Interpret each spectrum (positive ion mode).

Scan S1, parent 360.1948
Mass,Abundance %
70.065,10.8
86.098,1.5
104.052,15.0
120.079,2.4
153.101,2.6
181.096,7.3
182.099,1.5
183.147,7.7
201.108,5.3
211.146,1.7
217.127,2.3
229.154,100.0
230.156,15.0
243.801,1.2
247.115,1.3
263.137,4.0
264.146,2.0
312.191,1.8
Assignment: Likely formula C16H29N3O4S ([M+H]+, ion C16H30N3O4S+). Confidence 0.91. Observed at 2.4 min.
Chance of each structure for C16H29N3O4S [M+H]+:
  26% Met-Pro-Ile, CCC(C)C(NC(=O)C1CCCN1C(=O)C(N)CCSC)C(=O)O
  21% Met-Pro-Leu, CSCCC(N)C(=O)N1CCCC1C(=O)NC(CC(C)C)C(=O)O
  53% something else
Peak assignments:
  70.065 = C4H8N+
  104.052 = C4H10NS+
  181.096 = C9H13N2O2+
  183.147 = C10H19N2O+
  201.108 = C9H17N2OS+
  229.154 = C11H21N2O3+

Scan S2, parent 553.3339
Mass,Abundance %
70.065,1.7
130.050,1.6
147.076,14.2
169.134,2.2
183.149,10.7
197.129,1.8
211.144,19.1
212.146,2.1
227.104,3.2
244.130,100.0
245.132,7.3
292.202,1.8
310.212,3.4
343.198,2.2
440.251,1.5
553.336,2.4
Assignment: Tentatively CC(C)CC(N)C(=O)N1CCCC1C(=O)NC(C(=O)N1CCCC1C(=O)NC(CCC(N)=O)C(=O)O)C(C)C or a related isomer (C26H44N6O7, [M+H]+). Confidence 0.54. Observed at 2.3 min.
Chance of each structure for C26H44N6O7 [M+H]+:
  54% CC(C)CC(N)C(=O)N1CCCC1C(=O)NC(C(=O)N1CCCC1C(=O)NC(CCC(N)=O)C(=O)O)C(C)C
  7% CCC(C)C(N)C(=O)N1CCCC1C(=O)NC(C(=O)N1CCCC1C(=O)NC(CCC(N)=O)C(=O)O)C(C)C (in silico)
  39% something else
Peak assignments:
  147.076 = C5H11N2O3+
  183.149 = C10H19N2O+
  211.144 = C11H19N2O2+
  553.336 = precursor

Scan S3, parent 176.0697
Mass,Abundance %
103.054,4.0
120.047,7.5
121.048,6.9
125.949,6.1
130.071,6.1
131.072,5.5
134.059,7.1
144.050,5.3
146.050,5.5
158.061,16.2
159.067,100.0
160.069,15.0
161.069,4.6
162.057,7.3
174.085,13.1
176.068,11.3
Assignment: Tentative composition C10H10NO2+. Confidence 0.73. Observed at 2.4 min.
Peak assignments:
  103.054 = C8H7+
  134.059 = C8H8NO+
  158.061 = C10H8NO+

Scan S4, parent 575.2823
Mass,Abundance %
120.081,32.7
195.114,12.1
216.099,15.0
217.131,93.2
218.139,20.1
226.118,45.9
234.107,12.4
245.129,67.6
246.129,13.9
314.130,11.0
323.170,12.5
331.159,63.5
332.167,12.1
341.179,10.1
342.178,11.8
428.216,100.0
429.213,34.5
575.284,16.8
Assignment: Tentatively NC(=O)CCC(NC(=O)C1CCCN1C(=O)C1CCCN1C(=O)C(N)Cc1ccccc1)C(=O)NC(CO)C(=O)O or a related isomer (C27H38N6O8, [M+H]+). Likely class: Polypeptides. A better scan would help confirm this. Confidence 0.65. Observed at 2.3 min.
Chance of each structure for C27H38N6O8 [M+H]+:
  65% NC(=O)CCC(NC(=O)C1CCCN1C(=O)C1CCCN1C(=O)C(N)Cc1ccccc1)C(=O)NC(CO)C(=O)O
  35% something else
Peak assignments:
  120.081 = C8H10N+
  195.114 = C10H15N2O2+
  216.099 = C8H14N3O4+
  217.131 = C8H17N4O3+
  226.118 = C10H16N3O3+
  234.107 = C8H16N3O5+
  245.129 = C14H17N2O2+
  246.129 = C18H16N+
  575.284 = precursor

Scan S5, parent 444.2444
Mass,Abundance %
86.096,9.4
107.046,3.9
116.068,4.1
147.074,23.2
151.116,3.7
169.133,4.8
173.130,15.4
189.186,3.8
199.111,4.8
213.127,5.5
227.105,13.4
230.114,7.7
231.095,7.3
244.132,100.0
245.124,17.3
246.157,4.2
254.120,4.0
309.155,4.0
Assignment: Likely formula C19H33N5O7 ([M+H]+, ion C19H34N5O7+). A better scan would help confirm this. Confidence 0.80. Observed at 2.0 min.
Peak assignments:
  86.096 = C5H12N+
  169.133 = C9H17N2O+
  173.130 = C8H17N2O2+
  199.111 = C14H15O+
  213.127 = C15H17O+
  230.114 = C9H16N3O4+
  244.132 = C15H18NO2+
  245.124 = C9H17N4O4+
  246.157 = C9H20N5O3+
  254.120 = C16H16NO2+
  309.155 = C14H21N4O4+

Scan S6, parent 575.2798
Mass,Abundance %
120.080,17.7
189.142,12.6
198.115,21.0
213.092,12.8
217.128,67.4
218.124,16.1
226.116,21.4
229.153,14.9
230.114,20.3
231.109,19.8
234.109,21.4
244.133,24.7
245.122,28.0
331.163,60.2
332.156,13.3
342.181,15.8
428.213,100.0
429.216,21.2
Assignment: Tentative composition C27H39N6O8+. A better scan would help confirm this. Confidence 0.69. Observed at 2.1 min.
Chance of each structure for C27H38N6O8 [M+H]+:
  25% NC(=O)CCC(NC(=O)C1CCCN1C(=O)C1CCCN1C(=O)C(N)Cc1ccccc1)C(=O)NC(CO)C(=O)O
  75% something else
Peak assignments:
  120.080 = C8H10N+
  217.128 = C8H17N4O3+
  218.124 = C7H16N5O3+
  226.116 = C5H16N5O5+
  229.153 = C11H21N2O3+
  230.114 = C9H16N3O4+
  231.109 = C8H15N4O4+
  234.109 = C8H16N3O5+
  244.133 = C15H18NO2+

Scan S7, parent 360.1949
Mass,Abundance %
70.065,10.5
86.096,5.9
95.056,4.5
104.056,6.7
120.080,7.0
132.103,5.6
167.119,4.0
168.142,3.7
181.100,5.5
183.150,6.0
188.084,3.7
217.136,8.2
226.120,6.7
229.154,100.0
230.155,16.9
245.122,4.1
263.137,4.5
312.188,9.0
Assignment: Tentative composition C16H30N3O4S+. Confidence 0.65. Observed at 2.3 min.
Chance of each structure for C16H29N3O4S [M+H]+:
  22% Met-Pro-Ile, CCC(C)C(NC(=O)C1CCCN1C(=O)C(N)CCSC)C(=O)O
  22% CSCCC(N)C(=O)N1CCC(C(=O)NC(C(=O)O)C(C)C)CC1
  5% Met-Pro-Leu, CSCCC(N)C(=O)N1CCCC1C(=O)NC(CC(C)C)C(=O)O
  51% something else
Peak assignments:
  70.065 = C4H8N+
  86.096 = C5H12N+
  120.080 = C8H10N+
  132.103 = C6H14NO2+
  183.150 = C10H19N2O+
  217.136 = C10H21N2OS+
  229.154 = C11H21N2O3+
  245.122 = C12H21O3S+
  263.137 = C14H19N2O3+

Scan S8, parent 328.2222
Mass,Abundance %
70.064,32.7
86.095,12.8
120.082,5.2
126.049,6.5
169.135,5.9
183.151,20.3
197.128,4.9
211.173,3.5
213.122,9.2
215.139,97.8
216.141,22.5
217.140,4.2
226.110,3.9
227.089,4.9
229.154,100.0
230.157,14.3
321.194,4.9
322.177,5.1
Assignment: Tentatively CCC(C)C(NC(=O)C1CCCN1C(=O)C(N)C(C)C)C(=O)O or a related isomer (C16H29N3O4, [M+H]+). Confidence 0.52. Observed at 2.3 min.
Chance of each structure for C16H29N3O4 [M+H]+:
  29% Ile-Pro-Val, CCC(C)C(N)C(=O)N1CCCC1C(=O)NC(C(=O)O)C(C)C
  10% Leu-Pro-Val, CC(C)CC(N)C(=O)N1CCCC1C(=O)NC(C(=O)O)C(C)C
  3% CCC(C)C(NC(=O)C1CCCN1C(=O)C(N)C(C)C)C(=O)O
  58% something else
Peak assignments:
  70.064 = C4H8N+
  86.095 = C5H12N+
  120.082 = C8H10N+
  169.135 = C9H17N2O+
  183.151 = C10H19N2O+
  197.128 = C10H17N2O2+
  213.122 = C10H17N2O3+
  215.139 = C10H19N2O3+
  229.154 = C11H21N2O3+

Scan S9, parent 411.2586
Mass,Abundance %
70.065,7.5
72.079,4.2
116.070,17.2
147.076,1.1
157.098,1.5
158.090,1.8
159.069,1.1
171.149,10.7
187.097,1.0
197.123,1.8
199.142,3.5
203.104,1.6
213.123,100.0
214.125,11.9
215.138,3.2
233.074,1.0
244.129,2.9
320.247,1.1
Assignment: Tentative composition C20H35N4O5+. A better scan would help confirm this. Confidence 0.81. Observed at 2.0 min.
Chance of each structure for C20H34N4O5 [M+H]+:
  31% CC(C)C(N)C(=O)NC(C(=O)N1CCCC1C(=O)N1CCCC1C(=O)O)C(C)C
  5% CC(C)C(N)C(=O)N1CCCC1C(=O)OC(=O)C1CCCN1C(=O)C(N)C(C)C
  64% something else
Peak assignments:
  70.065 = C4H8N+
  72.079 = C4H10N+
  116.070 = C5H10NO2+
  171.149 = C9H19N2O+
  213.123 = C10H17N2O3+

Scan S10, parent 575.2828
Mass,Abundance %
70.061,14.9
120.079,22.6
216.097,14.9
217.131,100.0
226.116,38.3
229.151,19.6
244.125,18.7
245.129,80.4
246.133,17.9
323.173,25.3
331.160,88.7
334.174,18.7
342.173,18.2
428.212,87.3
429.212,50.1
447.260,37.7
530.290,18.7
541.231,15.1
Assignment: Tentative composition C27H39N6O8+. Confidence 0.53. Observed at 2.3 min.
Chance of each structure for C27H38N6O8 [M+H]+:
  22% NC(=O)CCC(NC(=O)C1CCCN1C(=O)C1CCCN1C(=O)C(N)Cc1ccccc1)C(=O)NC(CO)C(=O)O
  78% something else
Peak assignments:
  120.079 = C8H10N+
  216.097 = C8H14N3O4+
  217.131 = C8H17N4O3+
  226.116 = C5H16N5O5+
  244.125 = C5H18N5O6+
  245.129 = C14H17N2O2+
  342.173 = C20H24NO4+

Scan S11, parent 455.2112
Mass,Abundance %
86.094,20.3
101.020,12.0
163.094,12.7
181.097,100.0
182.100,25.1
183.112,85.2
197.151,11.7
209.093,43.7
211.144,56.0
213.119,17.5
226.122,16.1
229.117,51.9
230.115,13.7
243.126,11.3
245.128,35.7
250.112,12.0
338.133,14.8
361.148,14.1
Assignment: Likely formula C20H30N4O8 ([M+H]+, ion C20H31N4O8+). A better scan would help confirm this. Confidence 0.77. Observed at 2.2 min.
Chance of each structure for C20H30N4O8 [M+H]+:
  16% CC(C)C(NC(=O)C1CCCN1C(=O)C(CCC(=O)O)NC(=O)C1CCC(=O)N1)C(=O)O (in silico)
  84% something else
Peak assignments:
  181.097 = C9H13N2O2+
  183.112 = C9H15N2O2+
  209.093 = C10H13N2O3+
  211.144 = C11H19N2O2+
  213.119 = C5H17N4O5+
  226.122 = C15H16NO+
  243.126 = C13H15N4O+
  245.128 = C14H17N2O2+
  338.133 = C15H20N3O6+
  361.148 = C17H21N4O5+

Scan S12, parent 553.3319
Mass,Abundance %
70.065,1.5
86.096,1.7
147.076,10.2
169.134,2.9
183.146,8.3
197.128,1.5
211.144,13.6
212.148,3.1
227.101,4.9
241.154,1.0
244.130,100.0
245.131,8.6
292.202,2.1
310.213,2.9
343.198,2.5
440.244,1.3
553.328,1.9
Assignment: Tentatively CC(C)CC(N)C(=O)N1CCCC1C(=O)NC(C(=O)N1CCCC1C(=O)NC(CCC(N)=O)C(=O)O)C(C)C or a related isomer (C26H44N6O7, [M+H]+). Confidence 0.54. Observed at 2.2 min.
Chance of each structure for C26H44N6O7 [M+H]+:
  54% CC(C)CC(N)C(=O)N1CCCC1C(=O)NC(C(=O)N1CCCC1C(=O)NC(CCC(N)=O)C(=O)O)C(C)C
  7% CCC(C)C(N)C(=O)N1CCCC1C(=O)NC(C(=O)N1CCCC1C(=O)NC(CCC(N)=O)C(=O)O)C(C)C (in silico)
  39% something else
Peak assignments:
  147.076 = C5H11N2O3+
  211.144 = C11H19N2O2+
  244.130 = C10H18N3O4+
  553.328 = precursor

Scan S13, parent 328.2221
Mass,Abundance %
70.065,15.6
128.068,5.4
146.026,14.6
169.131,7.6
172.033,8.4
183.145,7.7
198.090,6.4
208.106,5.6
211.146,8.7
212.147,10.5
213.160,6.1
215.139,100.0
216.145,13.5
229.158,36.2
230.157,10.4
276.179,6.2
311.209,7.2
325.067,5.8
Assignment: Likely formula C16H29N3O4 ([M+H]+, ion C16H30N3O4+). Confidence 0.78. Observed at 2.3 min.
Chance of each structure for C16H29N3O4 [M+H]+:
  32% Ile-Pro-Val, CCC(C)C(N)C(=O)N1CCCC1C(=O)NC(C(=O)O)C(C)C
  12% CCC(C)C(NC(=O)C1CCCN1C(=O)C(N)C(C)C)C(=O)O
  6% Diprotin B, CC(C)CC(NC(=O)C1CCCN1C(=O)C(N)C(C)C)C(=O)O
  5% Leu-Pro-Val, CC(C)CC(N)C(=O)N1CCCC1C(=O)NC(C(=O)O)C(C)C
  45% something else
Peak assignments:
  70.065 = C4H8N+
  211.146 = C11H19N2O2+
  213.160 = C11H21N2O2+
  215.139 = C10H19N2O3+

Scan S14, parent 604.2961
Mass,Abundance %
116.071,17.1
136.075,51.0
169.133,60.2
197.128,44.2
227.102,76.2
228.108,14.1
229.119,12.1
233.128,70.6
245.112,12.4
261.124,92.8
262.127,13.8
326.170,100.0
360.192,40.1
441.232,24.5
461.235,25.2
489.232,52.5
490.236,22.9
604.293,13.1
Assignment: [M+H]+ of C29H41N5O9; probably beta-casochemotide-1, CC(C)C(NC(=O)C1CCCN1C(=O)C(N)Cc1ccc(O)cc1)C(=O)NC(CCC(=O)O)C(=O)N1CCCC1C(=O)O or a near isomer. Confidence 0.74. Observed at 2.3 min.
Chance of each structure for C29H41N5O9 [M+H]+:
  74% beta-casochemotide-1, CC(C)C(NC(=O)C1CCCN1C(=O)C(N)Cc1ccc(O)cc1)C(=O)NC(CCC(=O)O)C(=O)N1CCCC1C(=O)O
  26% something else
Peak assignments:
  116.071 = C5H10NO2+
  136.075 = C8H10NO+
  169.133 = C9H17N2O+
  197.128 = C10H17N2O2+
  227.102 = C10H15N2O4+
  229.119 = C10H17N2O4+
  233.128 = C13H17N2O2+
  261.124 = C14H17N2O3+
  461.235 = C23H33N4O6+
  489.232 = C24H33N4O7+
  604.293 = precursor

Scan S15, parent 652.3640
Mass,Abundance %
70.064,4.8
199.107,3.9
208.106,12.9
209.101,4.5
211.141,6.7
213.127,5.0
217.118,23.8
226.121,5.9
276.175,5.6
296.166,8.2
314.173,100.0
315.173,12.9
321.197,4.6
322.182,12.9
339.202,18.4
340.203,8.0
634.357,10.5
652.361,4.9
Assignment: Likely formula C30H49N7O9 ([M+H]+, ion C30H50N7O9+). Likely class: Polypeptides. Confidence 0.88. Observed at 2.2 min.
Chance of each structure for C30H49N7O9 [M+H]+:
  13% CC(C)CC(NC(=O)C1CCCN1C(=O)C(N)CCC(N)=O)C(=O)N1CCCC1C(=O)N1CCCC1C(=O)NC(C(=O)O)C(C)O (in silico)
  87% something else
Peak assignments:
  70.064 = C4H8N+
  211.141 = C6H19N4O4+
  213.127 = C15H17O+
  321.197 = C21H25N2O+
  634.357 = C30H48N7O8+
  652.361 = precursor

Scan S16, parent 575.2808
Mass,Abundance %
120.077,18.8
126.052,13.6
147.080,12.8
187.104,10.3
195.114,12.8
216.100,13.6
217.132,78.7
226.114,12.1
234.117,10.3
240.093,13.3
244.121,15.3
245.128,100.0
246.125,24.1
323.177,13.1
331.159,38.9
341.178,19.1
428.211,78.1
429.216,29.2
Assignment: Tentatively NC(=O)CCC(NC(=O)C1CCCN1C(=O)C1CCCN1C(=O)C(N)Cc1ccccc1)C(=O)NC(CO)C(=O)O or a related isomer (C27H38N6O8, [M+H]+). Likely class: Polypeptides. A better scan would help confirm this. Confidence 0.68. Observed at 1.9 min.
Chance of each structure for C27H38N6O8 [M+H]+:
  68% NC(=O)CCC(NC(=O)C1CCCN1C(=O)C1CCCN1C(=O)C(N)Cc1ccccc1)C(=O)NC(CO)C(=O)O
  32% something else
Peak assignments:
  120.077 = C3H10N3O2+
  147.080 = C10H11O+
  195.114 = C10H15N2O2+
  217.132 = C13H17N2O+
  226.114 = C5H16N5O5+
  234.117 = C7H16N5O4+
  240.093 = C5H14N5O6+
  244.121 = C12H14N5O+
  245.128 = C14H17N2O2+

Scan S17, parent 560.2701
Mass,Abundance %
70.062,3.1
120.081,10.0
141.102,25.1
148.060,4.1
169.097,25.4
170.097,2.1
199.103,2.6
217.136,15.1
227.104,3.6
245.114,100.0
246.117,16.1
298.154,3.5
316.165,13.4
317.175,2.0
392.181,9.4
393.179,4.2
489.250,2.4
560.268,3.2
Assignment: [M+H]+ of C27H37N5O8; probably CC(N)C(=O)N1CCCC1C(=O)NC(Cc1ccccc1)C(=O)N1CCCC1C(=O)NC(CCC(=O)O)C(=O)O or a near isomer. Confidence 0.77. Observed at 2.4 min.
Chance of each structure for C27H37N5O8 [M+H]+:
  77% CC(N)C(=O)N1CCCC1C(=O)NC(Cc1ccccc1)C(=O)N1CCCC1C(=O)NC(CCC(=O)O)C(=O)O
  23% something else
Peak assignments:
  120.081 = C8H10N+
  141.102 = C7H13N2O+
  169.097 = C8H13N2O2+
  217.136 = C13H17N2O+
  245.114 = C10H17N2O5+
  560.268 = precursor

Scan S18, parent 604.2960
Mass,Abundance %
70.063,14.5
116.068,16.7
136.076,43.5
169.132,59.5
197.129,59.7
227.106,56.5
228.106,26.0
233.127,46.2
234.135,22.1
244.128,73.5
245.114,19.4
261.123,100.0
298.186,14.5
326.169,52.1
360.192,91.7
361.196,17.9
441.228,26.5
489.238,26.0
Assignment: Likely formula C29H41N5O9 ([M+H]+, ion C29H42N5O9+). A better scan would help confirm this. Confidence 0.85. Observed at 2.3 min.
Chance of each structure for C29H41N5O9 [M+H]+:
  43% beta-casochemotide-1, CC(C)C(NC(=O)C1CCCN1C(=O)C(N)Cc1ccc(O)cc1)C(=O)NC(CCC(=O)O)C(=O)N1CCCC1C(=O)O
  57% something else
Peak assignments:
  70.063 = C4H8N+
  136.076 = C8H10NO+
  169.132 = C9H17N2O+
  197.129 = C10H17N2O2+
  227.106 = C15H15O2+
  228.106 = C7H18NO7+
  233.127 = C13H17N2O2+
  244.128 = C10H18N3O4+
  245.114 = C10H17N2O5+
  261.123 = C14H17N2O3+
  489.238 = C24H33N4O7+

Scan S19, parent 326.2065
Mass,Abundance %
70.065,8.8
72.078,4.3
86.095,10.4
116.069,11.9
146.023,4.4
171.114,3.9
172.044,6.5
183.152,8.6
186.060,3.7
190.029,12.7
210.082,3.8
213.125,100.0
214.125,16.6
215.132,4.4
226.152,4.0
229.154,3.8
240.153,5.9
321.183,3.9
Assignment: Likely formula C16H27N3O4 ([M+H]+, ion C16H28N3O4+). Confidence 0.81. Observed at 2.0 min.
Chance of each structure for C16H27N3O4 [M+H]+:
  35% Ile-Pro-Pro, CCC(C)C(N)C(=O)N1CCCC1C(=O)N1CCCC1C(=O)O
  34% Leu-Pro-Pro, CC(C)CC(N)C(=O)N1CCCC1C(=O)N1CCCC1C(=O)O
  31% something else
Peak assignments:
  70.065 = C4H8N+
  86.095 = C5H12N+
  116.069 = C5H10NO2+

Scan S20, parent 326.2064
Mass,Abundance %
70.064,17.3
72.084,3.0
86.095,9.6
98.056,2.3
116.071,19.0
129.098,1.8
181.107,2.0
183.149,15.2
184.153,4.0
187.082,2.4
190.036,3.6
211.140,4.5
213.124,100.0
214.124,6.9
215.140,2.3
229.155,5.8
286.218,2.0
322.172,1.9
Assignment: Tentatively Ile-Pro-Pro, CCC(C)C(N)C(=O)N1CCCC1C(=O)N1CCCC1C(=O)O or a related isomer (C16H27N3O4, [M+H]+). Likely class: Polypeptides. Confidence 0.52. Observed at 2.1 min.
Chance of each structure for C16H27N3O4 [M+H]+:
  34% Ile-Pro-Pro, CCC(C)C(N)C(=O)N1CCCC1C(=O)N1CCCC1C(=O)O
  30% Leu-Pro-Pro, CC(C)CC(N)C(=O)N1CCCC1C(=O)N1CCCC1C(=O)O
  36% something else
Peak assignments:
  70.064 = C4H8N+
  86.095 = C5H12N+
  116.071 = C5H10NO2+
  183.149 = C10H19N2O+
  213.124 = C10H17N2O3+
  214.124 = C14H16NO+
  229.155 = C11H21N2O3+

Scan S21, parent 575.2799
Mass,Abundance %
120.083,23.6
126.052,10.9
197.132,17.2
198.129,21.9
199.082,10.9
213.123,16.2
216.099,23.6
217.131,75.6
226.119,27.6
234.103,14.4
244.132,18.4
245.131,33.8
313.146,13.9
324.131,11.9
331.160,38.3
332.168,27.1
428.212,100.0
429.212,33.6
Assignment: Tentatively NC(=O)CCC(NC(=O)C1CCCN1C(=O)C1CCCN1C(=O)C(N)Cc1ccccc1)C(=O)NC(CO)C(=O)O or a related isomer (C27H38N6O8, [M+H]+). Likely class: Polypeptides. A better scan would help confirm this. Confidence 0.64. Observed at 2.0 min.
Chance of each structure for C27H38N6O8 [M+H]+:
  64% NC(=O)CCC(NC(=O)C1CCCN1C(=O)C1CCCN1C(=O)C(N)Cc1ccccc1)C(=O)NC(CO)C(=O)O
  36% something else
Peak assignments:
  197.132 = C15H17+
  198.129 = C14H16N+
  213.123 = C10H17N2O3+
  226.119 = C10H16N3O3+
  234.103 = C15H12N3+

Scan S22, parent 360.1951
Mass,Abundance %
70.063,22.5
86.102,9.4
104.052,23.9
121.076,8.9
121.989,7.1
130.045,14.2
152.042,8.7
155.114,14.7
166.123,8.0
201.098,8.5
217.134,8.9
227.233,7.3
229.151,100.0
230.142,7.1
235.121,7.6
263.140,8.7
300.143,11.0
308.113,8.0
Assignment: Likely formula C16H29N3O4S ([M+H]+, ion C16H30N3O4S+). Confidence 0.74. Observed at 2.3 min.
Chance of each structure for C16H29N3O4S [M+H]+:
  39% Met-Pro-Ile, CCC(C)C(NC(=O)C1CCCN1C(=O)C(N)CCSC)C(=O)O
  9% Met-Pro-Leu, CSCCC(N)C(=O)N1CCCC1C(=O)NC(CC(C)C)C(=O)O
  4% Met-Ile-Pro, CCC(C)C(NC(=O)C(N)CCSC)C(=O)N1CCCC1C(=O)O
  48% something else
Peak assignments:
  70.063 = C4H8N+
  104.052 = C4H10NS+
  121.076 = C7H9N2+
  166.123 = C10H16NO+
  217.134 = C13H17N2O+

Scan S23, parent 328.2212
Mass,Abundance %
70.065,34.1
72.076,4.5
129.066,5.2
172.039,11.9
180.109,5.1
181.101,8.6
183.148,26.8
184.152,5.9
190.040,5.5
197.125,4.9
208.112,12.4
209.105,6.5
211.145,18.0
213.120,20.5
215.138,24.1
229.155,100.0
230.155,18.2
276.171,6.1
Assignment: Likely formula C16H29N3O4 ([M+H]+, ion C16H30N3O4+). Confidence 0.95. Observed at 2.2 min.
Chance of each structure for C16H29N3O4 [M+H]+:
  14% Diprotin B, CC(C)CC(NC(=O)C1CCCN1C(=O)C(N)C(C)C)C(=O)O
  10% CCC(C)C(NC(=O)C1CCCN1C(=O)C(N)C(C)C)C(=O)O
  76% something else
Peak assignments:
  70.065 = C4H8N+
  129.066 = C5H9N2O2+
  172.039 = C10H6NO2+
  181.101 = C14H13+
  183.148 = C10H19N2O+
  211.145 = C11H19N2O2+
  215.138 = C10H19N2O3+
  229.155 = C11H21N2O3+
  230.155 = C15H20NO+
  276.171 = C15H22N3O2+

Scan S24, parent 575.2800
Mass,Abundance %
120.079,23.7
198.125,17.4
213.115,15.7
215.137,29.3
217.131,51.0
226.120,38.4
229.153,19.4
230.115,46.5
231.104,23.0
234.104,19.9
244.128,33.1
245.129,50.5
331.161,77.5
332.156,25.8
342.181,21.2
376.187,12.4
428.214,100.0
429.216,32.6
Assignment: Tentatively NC(=O)CCC(NC(=O)C1CCCN1C(=O)C1CCCN1C(=O)C(N)Cc1ccccc1)C(=O)NC(CO)C(=O)O or a related isomer (C27H38N6O8, [M+H]+). A better scan would help confirm this. Confidence 0.66. Observed at 2.2 min.
Chance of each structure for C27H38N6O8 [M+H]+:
  66% NC(=O)CCC(NC(=O)C1CCCN1C(=O)C1CCCN1C(=O)C(N)Cc1ccccc1)C(=O)NC(CO)C(=O)O
  34% something else
Peak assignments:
  198.125 = C9H16N3O2+
  229.153 = C11H21N2O3+
  234.104 = C15H12N3+
  244.128 = C10H18N3O4+
  245.129 = C14H17N2O2+

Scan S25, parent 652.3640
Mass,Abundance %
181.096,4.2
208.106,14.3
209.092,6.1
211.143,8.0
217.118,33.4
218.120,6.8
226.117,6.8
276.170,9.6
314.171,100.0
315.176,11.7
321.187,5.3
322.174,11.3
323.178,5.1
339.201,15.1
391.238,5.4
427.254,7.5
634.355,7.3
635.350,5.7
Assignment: Likely formula C30H49N7O9 ([M+H]+, ion C30H50N7O9+). Likely class: Polypeptides. Confidence 0.89. Observed at 2.1 min.
Chance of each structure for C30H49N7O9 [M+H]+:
  13% CC(C)CC(NC(=O)C1CCCN1C(=O)C(N)CCC(N)=O)C(=O)N1CCCC1C(=O)N1CCCC1C(=O)NC(C(=O)O)C(C)O (in silico)
  87% something else
Peak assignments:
  181.096 = C9H13N2O2+
  209.092 = C10H13N2O3+
  211.143 = C11H19N2O2+
  276.170 = C15H22N3O2+
  391.238 = C20H31N4O4+
  634.355 = C30H48N7O8+

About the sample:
Source: Pseudomonas aeruginosa
Mass spectrometer: microTOF LC
Sample metadata: genotype: transposon insertion mutant from library; strain: PA14; extract: ethyl acetate/methanol
Study: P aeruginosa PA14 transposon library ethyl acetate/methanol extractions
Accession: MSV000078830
